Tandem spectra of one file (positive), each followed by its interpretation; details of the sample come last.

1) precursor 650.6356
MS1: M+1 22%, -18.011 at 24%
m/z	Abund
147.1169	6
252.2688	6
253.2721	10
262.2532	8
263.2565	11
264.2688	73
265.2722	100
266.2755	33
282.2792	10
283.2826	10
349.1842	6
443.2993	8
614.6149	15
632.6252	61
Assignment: Neutral losses: H2O to 632.6252, 2 H2O to 614.6149. Fragments with one fitting formula: 147.1169 C11H15+. No formula scored well. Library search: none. It comes off at 9.9 min. Collision energy 35.

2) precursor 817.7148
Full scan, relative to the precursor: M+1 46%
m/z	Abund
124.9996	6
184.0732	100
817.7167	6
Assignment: Ion C47H98N2O6P+, likely [M+H]+ of C47H97N2O6P; structure open. Estimated probability 0.87. It comes off at 9.8 min. Collision energy 35.
Peaks: 124.9996 C2H6O4P+; 184.0732 C5H15NO4P+; 817.7167 precursor

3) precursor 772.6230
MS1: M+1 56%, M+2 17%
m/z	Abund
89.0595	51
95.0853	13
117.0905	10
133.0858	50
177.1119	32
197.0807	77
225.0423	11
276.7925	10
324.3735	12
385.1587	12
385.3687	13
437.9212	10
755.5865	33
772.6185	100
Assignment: Fragments with one fitting formula: 95.0853 C7H11+, 89.0595 C4H9O2+. No formula scored well. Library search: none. It comes off at 9.8 min. Collision energy 35.

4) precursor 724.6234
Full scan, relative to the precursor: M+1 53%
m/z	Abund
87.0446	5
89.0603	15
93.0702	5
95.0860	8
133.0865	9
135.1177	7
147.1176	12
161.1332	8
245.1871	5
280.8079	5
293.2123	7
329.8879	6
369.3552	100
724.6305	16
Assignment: Fragments with one fitting formula: 95.0860 C7H11+, 93.0702 C7H9+, 87.0446 C4H7O2+. No formula scored well. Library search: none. It comes off at 9.7 min. Collision energy 35.

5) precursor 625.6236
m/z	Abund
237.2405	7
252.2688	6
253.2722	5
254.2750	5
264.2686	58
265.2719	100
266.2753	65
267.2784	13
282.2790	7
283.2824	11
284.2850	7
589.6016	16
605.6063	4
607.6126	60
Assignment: Tentative composition C39H81N2O3+. Some main peaks are unassigned, so the spectrum may be mixed. It comes off at 9.9 min. Collision energy 35.

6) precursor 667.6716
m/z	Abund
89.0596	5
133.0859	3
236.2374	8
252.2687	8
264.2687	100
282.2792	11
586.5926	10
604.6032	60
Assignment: A weak lead: Cer 42:1;O2, C42H83NO3, [M+NH4]+. Estimated probability 0.90. The spectrum may be mixed. It comes off at 9.9 min. Collision energy 35.
Peaks: 236.2374 C16H30N+; 252.2687 C17H34N+; 264.2687 C18H34N+; 282.2792 C18H36NO+; 586.5926 C40H76NO+ loss of C2H11NO2; 604.6032 C40H78NO2+ loss of C2H9NO

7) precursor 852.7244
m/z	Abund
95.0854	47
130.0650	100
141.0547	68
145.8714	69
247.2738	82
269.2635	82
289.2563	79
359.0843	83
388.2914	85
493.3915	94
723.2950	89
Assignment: Tentative composition C51H98NO8+. This scan alone may not settle the call. It comes off at 9.9 min. Collision energy 35.

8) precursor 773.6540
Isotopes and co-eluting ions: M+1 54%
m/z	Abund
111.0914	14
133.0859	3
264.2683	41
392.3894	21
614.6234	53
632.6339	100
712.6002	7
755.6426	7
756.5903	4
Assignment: Likely the lipid PE-Cer 42:1;O2 (C44H89N2O6P, [M+H]+). Estimated probability 0.71. It comes off at 9.7 min. Collision energy 35.
Peaks: 111.0914 C6H11N2+; 264.2683 C18H34N+; 392.3894 C26H50NO+; 614.6234 C42H80NO+; 632.6339 C42H82NO2+; 712.6002 C42H83NO5P+ loss of C2H7NO; 755.6426 C44H88N2O5P+ loss of H2O

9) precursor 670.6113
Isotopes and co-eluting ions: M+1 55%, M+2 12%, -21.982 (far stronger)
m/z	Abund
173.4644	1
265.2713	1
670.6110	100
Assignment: Ion formula C42H81NNaO3+; adduct and structure open. This ion alone may not settle the call. It comes off at 9.9 min. Collision energy 35.

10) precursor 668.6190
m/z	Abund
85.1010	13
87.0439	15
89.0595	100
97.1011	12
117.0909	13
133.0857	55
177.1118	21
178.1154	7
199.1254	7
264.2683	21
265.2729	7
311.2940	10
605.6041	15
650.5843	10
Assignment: Tentative composition C41H82NO5+. Estimated probability 0.53. It comes off at 9.8 min. Collision energy 35.
Peaks: 85.1010 C6H13+; 87.0439 C4H7O2+; 97.1011 C7H13+; 117.0909 C6H13O2+; 264.2683 C18H34N+; 311.2940 C20H39O2+

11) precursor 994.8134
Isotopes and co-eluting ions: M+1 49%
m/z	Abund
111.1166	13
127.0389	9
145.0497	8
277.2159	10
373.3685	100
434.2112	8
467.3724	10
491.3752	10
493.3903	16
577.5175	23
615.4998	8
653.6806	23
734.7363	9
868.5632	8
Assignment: Tentative composition C55H112NO13+. Estimated probability 0.58. It comes off at 9.9 min. Collision energy 35.
Chance of each structure for C55H108O13 [M+NH4]+: CC(C)CCCC(C)CCCC(C)CCCC(C)CCOCC(COC1OC(COC2OC(CO)C(O)C(O)C2O)C(O)C(O)C1O)OCCC(C)CCCC(C)CCCC(C)CCCC(C)C (32%); CC(C)CCCC(C)CCCC(C)CCCC(C)CCOCC(COC1OC(CO)C(OC2OC(CO)C(O)C(O)C2O)C(O)C1O)OCCC(C)CCCC(C)CCCC(C)CCCC(C)C (7%); none of these (61%)
Peaks: 111.1166 C8H15+; 127.0389 C6H7O3+; 145.0497 C6H9O4+; 277.2159 C18H29O2+; 373.3685 C23H49O3+; 467.3724 C28H51O5+; 493.3903 C33H51NO2+•; 653.6806 C43H89O3+; 734.7363 C48H96NO3+

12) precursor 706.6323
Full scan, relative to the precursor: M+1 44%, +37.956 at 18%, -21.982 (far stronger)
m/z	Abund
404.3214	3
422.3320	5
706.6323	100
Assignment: Tentative composition C42H85NNaO5+. This ion alone may not settle the call. It comes off at 9.9 min. Collision energy 35.

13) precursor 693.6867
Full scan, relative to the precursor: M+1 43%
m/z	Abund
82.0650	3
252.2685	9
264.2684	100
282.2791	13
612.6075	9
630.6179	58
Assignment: A weak lead: Cer 44:2;O2, C44H85NO3, [M+NH4]+. Estimated probability 0.66. It comes off at 9.9 min. Collision energy 35.
Peaks: 252.2685 C17H34N+; 264.2684 C18H34N+; 282.2791 C18H36NO+; 612.6075 C42H78NO+ loss of C2H11NO2; 630.6179 C42H80NO2+ loss of C2H9NO

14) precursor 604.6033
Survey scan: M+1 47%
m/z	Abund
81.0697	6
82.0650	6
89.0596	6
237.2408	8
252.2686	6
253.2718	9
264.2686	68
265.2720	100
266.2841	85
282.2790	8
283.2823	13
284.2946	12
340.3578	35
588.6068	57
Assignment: Ion formula C40H78NO2+; adduct and structure open. Estimated probability 0.93. It comes off at 9.9 min. Collision energy 35.
Peaks: 81.0697 C6H9+; 82.0650 C5H8N+; 252.2686 C17H34N+; 264.2686 C18H34N+; 266.2841 C18H36N+; 282.2790 C18H36NO+; 284.2946 C18H38NO+; 340.3578 C22H46NO+

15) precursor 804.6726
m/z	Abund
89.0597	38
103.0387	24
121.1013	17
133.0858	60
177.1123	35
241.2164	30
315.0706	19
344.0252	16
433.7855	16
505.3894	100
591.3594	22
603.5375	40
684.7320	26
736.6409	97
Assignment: Tentative composition C49H90NO7+. This scan alone may not settle the call. Estimated probability 0.78. The spectrum may be mixed. It comes off at 9.8 min. Collision energy 35.
Peaks: 103.0387 C4H7O3+; 121.1013 C9H13+; 241.2164 C15H29O2+; 505.3894 C31H53O5+; 736.6409 C45H86NO6+ loss of C4H4O

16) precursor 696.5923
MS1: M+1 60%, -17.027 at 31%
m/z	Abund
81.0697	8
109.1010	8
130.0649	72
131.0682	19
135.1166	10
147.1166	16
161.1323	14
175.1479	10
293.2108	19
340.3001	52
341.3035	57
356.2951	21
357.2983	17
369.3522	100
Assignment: Tentative composition C45H78NO4+. Estimated probability 0.71. It comes off at 9.8 min. Collision energy 35.
Peaks: 81.0697 C6H9+; 109.1010 C8H13+; 135.1166 C10H15+; 147.1166 C11H15+; 161.1323 C12H17+; 175.1479 C13H19+; 293.2108 C18H29O3+; 340.3001 C24H38N+; 341.3035 C21H41O3+; 356.2951 C24H38NO+; 357.2983 C21H41O4+; 369.3522 C27H45+

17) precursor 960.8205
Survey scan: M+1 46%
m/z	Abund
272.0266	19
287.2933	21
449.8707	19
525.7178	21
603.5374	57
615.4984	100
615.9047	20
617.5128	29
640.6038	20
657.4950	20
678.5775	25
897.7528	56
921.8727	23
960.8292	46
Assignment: Ion formula C59H110NO8+; adduct and structure open. This scan alone may not settle the call. It comes off at 9.7 min. Collision energy 35.

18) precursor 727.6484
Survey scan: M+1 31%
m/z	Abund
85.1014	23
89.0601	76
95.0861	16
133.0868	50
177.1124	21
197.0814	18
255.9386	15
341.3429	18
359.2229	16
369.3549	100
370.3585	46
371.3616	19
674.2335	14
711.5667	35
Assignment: Fragments with one fitting formula: 95.0861 C7H11+, 89.0601 C4H9O2+, 85.1014 C6H13+. No formula scored well. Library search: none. It comes off at 9.8 min. Collision energy 35.

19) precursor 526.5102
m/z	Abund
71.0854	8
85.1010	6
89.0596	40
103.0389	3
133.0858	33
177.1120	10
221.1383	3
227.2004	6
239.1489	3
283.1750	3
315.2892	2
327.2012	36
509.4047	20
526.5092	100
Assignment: Fragments with one fitting formula: 103.0389 C4H7O3+, 89.0596 C4H9O2+, 85.1010 C6H13+, 71.0854 C5H11+. No formula scored well. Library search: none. The spectrum may be mixed. It comes off at 9.7 min. Collision energy 35.

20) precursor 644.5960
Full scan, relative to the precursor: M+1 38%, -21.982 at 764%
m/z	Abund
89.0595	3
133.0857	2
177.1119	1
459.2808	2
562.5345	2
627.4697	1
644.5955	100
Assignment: A weak lead: Cer 40:1;O2, C40H79NO3, [M+Na]+. This ion alone may not settle the call. Estimated probability 0.51. It comes off at 9.9 min. Collision energy 35.

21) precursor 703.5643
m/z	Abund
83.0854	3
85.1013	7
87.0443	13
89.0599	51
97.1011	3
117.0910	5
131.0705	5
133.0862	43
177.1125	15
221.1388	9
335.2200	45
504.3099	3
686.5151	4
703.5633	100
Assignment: Tentative composition C42H80KO5+. This ion alone may not settle the call. Estimated probability 0.67. The spectrum may be mixed. It comes off at 9.8 min. Collision energy 35.
Peaks: 83.0854 C6H11+; 85.1013 C6H13+; 87.0443 C4H7O2+; 97.1011 C7H13+; 117.0910 C6H13O2+; 131.0705 C6H11O3+; 703.5633 precursor

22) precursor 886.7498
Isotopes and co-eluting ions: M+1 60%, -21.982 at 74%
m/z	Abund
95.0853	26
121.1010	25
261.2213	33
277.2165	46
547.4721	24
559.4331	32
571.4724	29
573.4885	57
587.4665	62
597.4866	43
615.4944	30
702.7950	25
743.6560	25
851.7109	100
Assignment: Tentative composition C55H100NO7+. It comes off at 9.8 min. Collision energy 35.
Peaks: 95.0853 C7H11+; 121.1010 C9H13+; 261.2213 C18H29O+; 277.2165 C18H29O2+; 547.4721 C35H63O4+; 559.4331 C35H59O5+; 571.4724 C37H63O4+; 573.4885 C37H65O4+; 587.4665 C37H63O5+; 597.4866 C39H65O4+; 743.6560 C48H87O5+; 851.7109 C55H95O6+ loss of H2O + NH3

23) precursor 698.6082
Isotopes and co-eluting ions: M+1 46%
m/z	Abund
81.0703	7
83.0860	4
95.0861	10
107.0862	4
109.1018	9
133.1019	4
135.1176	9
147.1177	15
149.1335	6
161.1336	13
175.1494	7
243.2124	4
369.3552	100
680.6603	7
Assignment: Tentative composition C43H81NNaO4+. This ion alone may not settle the call. It comes off at 9.8 min. Collision energy 35.

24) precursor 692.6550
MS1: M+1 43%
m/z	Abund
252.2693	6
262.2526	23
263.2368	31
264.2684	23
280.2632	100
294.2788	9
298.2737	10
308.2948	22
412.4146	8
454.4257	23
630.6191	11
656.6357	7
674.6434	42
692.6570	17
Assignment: Likely the lipid Cer 44:2;O3 (C44H85NO4, [M+H]+). Estimated probability 0.90. It comes off at 9.8 min. Collision energy 35.
Peaks: 252.2693 C17H34N+; 262.2526 C18H32N+; 263.2368 C18H31O+; 264.2684 C18H34N+; 280.2632 C18H34NO+; 294.2788 C19H36NO+; 298.2737 C18H36NO2+; 308.2948 C20H38NO+; 412.4146 C26H54NO2+; 454.4257 C28H56NO3+; 630.6191 C42H80NO2+ loss of C2H6O2; 656.6357 C44H82NO2+ loss of 2 H2O; 674.6434 C44H84NO3+ loss of H2O; 692.6570 precursor

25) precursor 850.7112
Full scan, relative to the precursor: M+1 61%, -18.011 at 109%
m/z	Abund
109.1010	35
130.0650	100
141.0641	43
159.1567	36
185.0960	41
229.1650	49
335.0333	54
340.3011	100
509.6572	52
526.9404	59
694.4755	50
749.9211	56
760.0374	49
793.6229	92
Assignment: Tentative composition C51H96NO8+. This scan alone may not settle the call. It comes off at 9.8 min. Collision energy 35.

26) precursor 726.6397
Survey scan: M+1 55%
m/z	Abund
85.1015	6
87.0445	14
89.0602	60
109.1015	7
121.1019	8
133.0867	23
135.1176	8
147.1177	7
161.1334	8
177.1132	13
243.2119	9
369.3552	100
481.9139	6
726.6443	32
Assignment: Fragments with one fitting formula: 109.1015 C8H13+, 89.0602 C4H9O2+, 87.0445 C4H7O2+, 85.1015 C6H13+. No formula scored well. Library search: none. It comes off at 9.8 min. Collision energy 35.

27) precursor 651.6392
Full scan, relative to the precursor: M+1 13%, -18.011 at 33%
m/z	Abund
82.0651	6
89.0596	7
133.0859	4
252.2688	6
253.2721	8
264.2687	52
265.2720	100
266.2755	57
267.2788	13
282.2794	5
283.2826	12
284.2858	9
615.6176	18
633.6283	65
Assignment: Ion C41H83N2O3+, likely [M+H]+ of C41H82N2O3; structure open. Some main peaks are unassigned, so the spectrum may be mixed. It comes off at 9.9 min. Collision energy 35.

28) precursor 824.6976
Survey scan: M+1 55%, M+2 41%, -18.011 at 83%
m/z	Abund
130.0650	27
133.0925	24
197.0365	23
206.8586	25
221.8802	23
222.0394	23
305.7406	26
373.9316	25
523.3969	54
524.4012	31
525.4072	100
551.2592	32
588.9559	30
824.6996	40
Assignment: Fragments with one fitting formula: 130.0650 C9H8N+. No formula scored well. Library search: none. It comes off at 9.7 min. Collision energy 35.

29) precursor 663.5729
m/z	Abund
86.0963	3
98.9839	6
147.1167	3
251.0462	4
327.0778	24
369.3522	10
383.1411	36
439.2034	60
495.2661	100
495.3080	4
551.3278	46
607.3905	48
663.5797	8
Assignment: Ion formula C45H75O3+; adduct and structure open. This scan alone may not settle the call. Some main peaks are unassigned, so the spectrum may be mixed. The spectrum may be mixed. It comes off at 9.8 min. Collision energy 35.

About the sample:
Source: Homo sapiens
Acquired on: Obitrap ID-X Tribrid
Clinical group: deceased body donor
Method: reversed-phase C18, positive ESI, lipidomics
Time: 834 days post-mortem
Material: tibial bone
Decomposition stage: Skeletonised
Title: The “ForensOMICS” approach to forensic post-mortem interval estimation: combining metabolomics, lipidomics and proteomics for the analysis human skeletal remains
